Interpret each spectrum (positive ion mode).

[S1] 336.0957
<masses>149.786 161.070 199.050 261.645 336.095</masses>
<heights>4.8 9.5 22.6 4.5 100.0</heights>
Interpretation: Ion C16H15N3NaO4+, likely [M+Na]+ of C16H15N3O4; structure open. This scan alone may not settle the call. Observed at 3.8 min.
Peaks:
- 336.095 C16H15N3NaO4+ precursor
- 199.050 C11H7N2O2+
- 161.070 C7H10N2NaO+

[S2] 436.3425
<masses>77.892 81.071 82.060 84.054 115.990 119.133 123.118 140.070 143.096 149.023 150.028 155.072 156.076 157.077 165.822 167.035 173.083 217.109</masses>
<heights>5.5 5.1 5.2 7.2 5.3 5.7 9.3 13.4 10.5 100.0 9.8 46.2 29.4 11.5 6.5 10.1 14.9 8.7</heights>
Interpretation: Ion C26H46NO4+, likely [M+NH4]+ of C26H42O4; structure open. This scan alone may not settle the call. Observed at 3.6 min.
Peaks:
- 167.035 C8H7O4+
- 149.023 C8H5O3+
- 123.118 C9H15+
Ranked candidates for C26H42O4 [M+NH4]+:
- Dinonyl phthalate, CCCCCCCCCOC(=O)c1ccccc1C(=O)OCCCCCCCCC: 0.07
- dinonan-2-yl benzene-1,3-dicarboxylate, CCCCCCCC(C)OC(=O)c1cccc(C(=O)OC(C)CCCCCCC)c1: 0.03
- other: 0.90

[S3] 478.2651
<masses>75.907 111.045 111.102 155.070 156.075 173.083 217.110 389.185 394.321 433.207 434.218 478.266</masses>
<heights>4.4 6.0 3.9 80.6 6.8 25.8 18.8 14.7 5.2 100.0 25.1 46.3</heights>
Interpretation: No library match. No confident formula. Precursor loses C2H7N to 433.207. Small ions: 111.045 C6H7O2+. Observed at 3.5 min.

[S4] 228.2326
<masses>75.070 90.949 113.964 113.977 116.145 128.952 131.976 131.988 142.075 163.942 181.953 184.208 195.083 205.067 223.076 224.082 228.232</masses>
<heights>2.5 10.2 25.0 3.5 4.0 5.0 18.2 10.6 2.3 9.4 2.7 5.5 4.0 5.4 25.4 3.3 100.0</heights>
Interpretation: The ion is C14H30NO+. This scan alone may not settle the call. Observed at 3.3 min.

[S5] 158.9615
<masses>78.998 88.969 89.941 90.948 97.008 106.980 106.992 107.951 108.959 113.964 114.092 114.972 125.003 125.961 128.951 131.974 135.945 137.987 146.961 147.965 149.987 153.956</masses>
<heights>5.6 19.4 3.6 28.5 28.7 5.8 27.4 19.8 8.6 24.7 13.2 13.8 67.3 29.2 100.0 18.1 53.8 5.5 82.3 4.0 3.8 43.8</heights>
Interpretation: Reads as inorganic or metal-containing ion. Observed at 3.4 min.

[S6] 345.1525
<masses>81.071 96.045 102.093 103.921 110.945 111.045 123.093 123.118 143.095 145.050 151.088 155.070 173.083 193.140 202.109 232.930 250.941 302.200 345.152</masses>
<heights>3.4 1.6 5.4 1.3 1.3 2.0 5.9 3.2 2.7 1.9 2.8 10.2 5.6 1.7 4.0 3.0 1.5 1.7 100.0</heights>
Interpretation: The ion is C14H26NaO8+. This ion alone may not settle the call. Observed at 3.7 min.

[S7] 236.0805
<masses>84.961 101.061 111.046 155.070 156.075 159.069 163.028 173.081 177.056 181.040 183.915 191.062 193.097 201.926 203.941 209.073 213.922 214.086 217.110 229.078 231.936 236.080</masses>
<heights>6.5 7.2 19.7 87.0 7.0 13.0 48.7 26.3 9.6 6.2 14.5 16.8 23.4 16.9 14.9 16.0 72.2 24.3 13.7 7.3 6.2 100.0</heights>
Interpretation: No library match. No confident formula. Small ions: 101.061 C5H9O2+. Observed at 3.5 min.

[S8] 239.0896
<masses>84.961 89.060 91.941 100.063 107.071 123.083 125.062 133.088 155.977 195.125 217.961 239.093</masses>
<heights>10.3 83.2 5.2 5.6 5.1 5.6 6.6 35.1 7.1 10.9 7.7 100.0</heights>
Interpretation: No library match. No confident formula. Small ions: 107.071 C4H11O3+, 89.060 C4H9O2+. Commonly read as 89.060 (polyethylene glycol unit), though other structures fit. Observed at 3.6 min.

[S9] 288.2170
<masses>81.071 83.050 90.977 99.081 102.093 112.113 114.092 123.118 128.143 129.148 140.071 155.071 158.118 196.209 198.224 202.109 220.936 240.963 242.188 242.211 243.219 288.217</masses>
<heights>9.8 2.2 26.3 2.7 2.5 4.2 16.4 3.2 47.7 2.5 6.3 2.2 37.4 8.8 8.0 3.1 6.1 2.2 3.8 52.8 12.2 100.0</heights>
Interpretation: The ion is C15H30NO4+. This scan alone may not settle the call. Observed at 3.3 min.
Peaks:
- 288.217 C15H30NO4+ precursor
- 158.118 C8H16NO2+
- 140.071 C7H10NO2+
- 128.143 C8H18N+
- 123.118 C9H15+
- 114.092 C6H12NO+
- 112.113 C7H14N+
- 102.093 C5H12NO+
- 99.081 C6H11O+
- 83.050 C5H7O+
- 81.071 C6H9+

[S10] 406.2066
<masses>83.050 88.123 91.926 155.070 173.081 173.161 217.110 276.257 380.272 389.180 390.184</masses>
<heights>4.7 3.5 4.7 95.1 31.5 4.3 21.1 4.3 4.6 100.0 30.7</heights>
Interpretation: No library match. No confident formula. Precursor loses NH3 to 389.180. Observed at 3.5 min.

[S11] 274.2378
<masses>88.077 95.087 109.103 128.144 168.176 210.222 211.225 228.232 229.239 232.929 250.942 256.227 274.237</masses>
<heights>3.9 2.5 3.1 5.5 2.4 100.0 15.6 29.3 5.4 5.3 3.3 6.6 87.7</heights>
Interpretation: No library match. No confident formula. Precursor loses CH2O2 to 228.232, CH2O2 + H2O to 210.222. Small ions: 128.144 C8H18N+. Observed at 3.8 min.

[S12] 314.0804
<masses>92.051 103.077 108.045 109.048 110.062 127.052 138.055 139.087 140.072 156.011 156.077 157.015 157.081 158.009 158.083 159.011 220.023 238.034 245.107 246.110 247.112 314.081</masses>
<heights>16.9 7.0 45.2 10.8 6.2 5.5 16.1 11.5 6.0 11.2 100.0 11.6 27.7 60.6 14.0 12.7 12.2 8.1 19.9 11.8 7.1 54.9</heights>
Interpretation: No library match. No confident formula. Small ions: 156.077 C6H10N3O2+, 140.072 C7H10NO2+. Observed at 3.4 min.

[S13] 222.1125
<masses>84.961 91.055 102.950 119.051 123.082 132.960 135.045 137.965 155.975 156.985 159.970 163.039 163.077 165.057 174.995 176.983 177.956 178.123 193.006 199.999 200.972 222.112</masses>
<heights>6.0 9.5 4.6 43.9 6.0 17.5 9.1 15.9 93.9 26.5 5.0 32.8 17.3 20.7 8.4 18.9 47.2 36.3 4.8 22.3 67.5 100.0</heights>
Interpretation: Tentative composition C12H16NO3+. This scan alone may not settle the call. Some main peaks are unassigned, so the spectrum may be mixed. Observed at 3.5 min.

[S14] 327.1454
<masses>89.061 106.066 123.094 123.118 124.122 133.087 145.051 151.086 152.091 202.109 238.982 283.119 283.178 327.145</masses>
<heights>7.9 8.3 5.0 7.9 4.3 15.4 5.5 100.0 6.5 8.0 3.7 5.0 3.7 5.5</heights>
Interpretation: Tentative composition C16H23O7+. This ion alone may not settle the call. Some main peaks are unassigned, so the spectrum may be mixed. Observed at 3.3 min.

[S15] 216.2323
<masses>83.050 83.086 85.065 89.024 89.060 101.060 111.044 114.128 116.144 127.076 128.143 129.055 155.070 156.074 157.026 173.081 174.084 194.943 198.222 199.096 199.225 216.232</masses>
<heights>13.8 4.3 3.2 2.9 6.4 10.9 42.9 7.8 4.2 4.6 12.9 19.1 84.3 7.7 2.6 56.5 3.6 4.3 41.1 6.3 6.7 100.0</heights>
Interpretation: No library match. No confident formula. Precursor loses H2O to 198.222. Small ions: 128.143 C8H18N+, 114.128 C7H16N+. Observed at 3.5 min.

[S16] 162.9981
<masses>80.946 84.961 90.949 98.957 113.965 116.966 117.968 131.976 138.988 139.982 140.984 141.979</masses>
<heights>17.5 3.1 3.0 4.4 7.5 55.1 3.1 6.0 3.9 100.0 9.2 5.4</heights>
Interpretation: Reads as inorganic or metal-containing ion. Observed at 3.6 min.

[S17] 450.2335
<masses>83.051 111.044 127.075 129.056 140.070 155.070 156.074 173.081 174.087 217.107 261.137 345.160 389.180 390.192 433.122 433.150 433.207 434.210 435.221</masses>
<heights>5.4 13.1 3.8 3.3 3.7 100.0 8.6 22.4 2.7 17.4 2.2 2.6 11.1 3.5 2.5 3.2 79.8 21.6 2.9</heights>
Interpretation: Tentative composition C20H36NO10+. This ion alone may not settle the call. Observed at 3.4 min.
Peaks:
- 173.081 C8H13O4+
- 111.044 C6H7O2+
- 83.051 C5H7O+

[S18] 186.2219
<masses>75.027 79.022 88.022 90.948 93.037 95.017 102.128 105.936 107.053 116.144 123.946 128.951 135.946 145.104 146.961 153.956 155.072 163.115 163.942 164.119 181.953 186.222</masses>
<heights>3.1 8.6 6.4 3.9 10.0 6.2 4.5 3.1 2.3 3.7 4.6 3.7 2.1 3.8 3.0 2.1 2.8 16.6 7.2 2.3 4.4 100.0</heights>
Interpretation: Tentative composition C12H28N+. May be an in-source fragment. Observed at 3.8 min.

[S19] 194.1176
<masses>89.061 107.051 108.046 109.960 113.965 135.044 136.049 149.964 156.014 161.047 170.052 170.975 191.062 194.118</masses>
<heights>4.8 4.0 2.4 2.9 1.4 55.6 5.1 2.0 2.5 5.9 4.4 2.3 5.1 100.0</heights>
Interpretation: Tentative composition C11H16NO2+. This scan alone may not settle the call. Observed at 3.4 min.
Peaks:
- 194.118 C11H16NO2+ precursor
- 135.044 C8H7O2+
- 108.046 C6H6NO+

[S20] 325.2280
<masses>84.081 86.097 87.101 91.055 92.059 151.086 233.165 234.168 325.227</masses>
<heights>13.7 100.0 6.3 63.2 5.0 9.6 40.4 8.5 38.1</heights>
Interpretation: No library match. No confident formula. Small ions: 91.055 C7H7+, 86.097 C5H12N+, 84.081 C5H10N+. Commonly read as 91.055 (benzyl or tropylium), 86.097 (leucine or isoleucine immonium), though other structures fit. Observed at 3.7 min.

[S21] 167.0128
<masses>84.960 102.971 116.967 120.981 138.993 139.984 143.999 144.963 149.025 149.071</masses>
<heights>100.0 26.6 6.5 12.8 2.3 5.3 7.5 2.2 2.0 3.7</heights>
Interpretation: Reads as inorganic or metal-containing ion. Observed at 3.5 min.

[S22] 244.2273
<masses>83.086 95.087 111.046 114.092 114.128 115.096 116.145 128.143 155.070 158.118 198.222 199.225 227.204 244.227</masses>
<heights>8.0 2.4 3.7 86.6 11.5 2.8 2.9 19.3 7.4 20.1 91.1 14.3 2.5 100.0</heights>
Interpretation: Ion C14H30NO2+, likely [M+H]+ of C14H29NO2; structure open. This scan alone may not settle the call. Observed at 3.8 min.
Peaks:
- 244.227 C14H30NO2+ precursor
- 158.118 C8H16NO2+
- 128.143 C8H18N+
- 114.128 C7H16N+
- 114.092 C6H12NO+
- 83.086 C6H11+

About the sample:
Species: Homo sapiens
Mass spectrometer: Q Exactive
Study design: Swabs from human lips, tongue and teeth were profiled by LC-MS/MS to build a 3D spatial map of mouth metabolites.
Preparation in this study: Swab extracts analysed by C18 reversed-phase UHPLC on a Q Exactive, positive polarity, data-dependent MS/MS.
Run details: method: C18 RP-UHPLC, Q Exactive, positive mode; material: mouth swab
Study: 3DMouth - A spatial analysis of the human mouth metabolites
Tags: Human, Swab, Mouth, Teeth
